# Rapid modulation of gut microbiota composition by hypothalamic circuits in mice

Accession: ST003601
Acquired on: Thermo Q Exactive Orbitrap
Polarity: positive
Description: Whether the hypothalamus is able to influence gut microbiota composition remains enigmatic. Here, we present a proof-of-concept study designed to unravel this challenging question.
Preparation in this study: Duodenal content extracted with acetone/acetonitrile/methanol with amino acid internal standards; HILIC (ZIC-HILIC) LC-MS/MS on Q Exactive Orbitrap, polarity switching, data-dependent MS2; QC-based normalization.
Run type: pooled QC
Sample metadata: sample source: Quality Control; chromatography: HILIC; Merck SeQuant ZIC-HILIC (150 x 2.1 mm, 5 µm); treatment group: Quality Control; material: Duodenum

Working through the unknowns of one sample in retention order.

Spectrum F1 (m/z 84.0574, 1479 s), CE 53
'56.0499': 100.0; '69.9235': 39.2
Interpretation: Ion C3H6N3+, likely [M+H]+ of C3H5N3; structure open. The spectrum may be mixed.

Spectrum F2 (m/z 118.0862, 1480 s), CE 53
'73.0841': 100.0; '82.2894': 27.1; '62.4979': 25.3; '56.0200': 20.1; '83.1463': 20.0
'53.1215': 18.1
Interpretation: Ion formula C5H12NO2+; adduct and structure open. This scan alone may not settle the call. Much of the strong signal is not assigned to this ion.

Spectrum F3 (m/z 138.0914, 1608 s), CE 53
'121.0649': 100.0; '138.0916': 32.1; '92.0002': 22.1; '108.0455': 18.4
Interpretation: Precursor loses NH3 to 121.0649. Ion C8H12NO+, likely [M+H]+ of C8H11NO; structure open.
Ranked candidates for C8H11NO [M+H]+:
  Tyramine, NCCc1ccc(O)cc1, p=0.27
  something else, p=0.73

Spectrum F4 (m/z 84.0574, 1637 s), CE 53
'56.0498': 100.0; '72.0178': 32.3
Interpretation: Tentative composition C3H6N3+. The spectrum may be mixed.

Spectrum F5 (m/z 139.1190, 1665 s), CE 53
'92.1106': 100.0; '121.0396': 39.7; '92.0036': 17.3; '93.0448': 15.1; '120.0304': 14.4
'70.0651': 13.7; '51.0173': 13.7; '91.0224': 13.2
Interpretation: No confident match or formula.

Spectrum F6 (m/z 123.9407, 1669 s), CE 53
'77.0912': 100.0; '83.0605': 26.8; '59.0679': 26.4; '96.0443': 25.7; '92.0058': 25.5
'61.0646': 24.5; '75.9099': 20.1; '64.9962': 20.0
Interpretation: Unknown.

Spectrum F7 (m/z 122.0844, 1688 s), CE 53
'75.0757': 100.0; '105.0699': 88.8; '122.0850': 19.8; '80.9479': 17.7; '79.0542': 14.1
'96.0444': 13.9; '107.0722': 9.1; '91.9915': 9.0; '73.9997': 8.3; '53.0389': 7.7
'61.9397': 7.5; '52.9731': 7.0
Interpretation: By mass alone: 79.0542 C6H7+, 53.0389 C4H5+. The spectrum may be mixed.

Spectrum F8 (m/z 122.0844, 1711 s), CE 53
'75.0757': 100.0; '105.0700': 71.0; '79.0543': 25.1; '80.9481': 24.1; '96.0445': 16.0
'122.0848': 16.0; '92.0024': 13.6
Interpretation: By mass alone: 79.0543 C6H7+. The spectrum may be mixed.
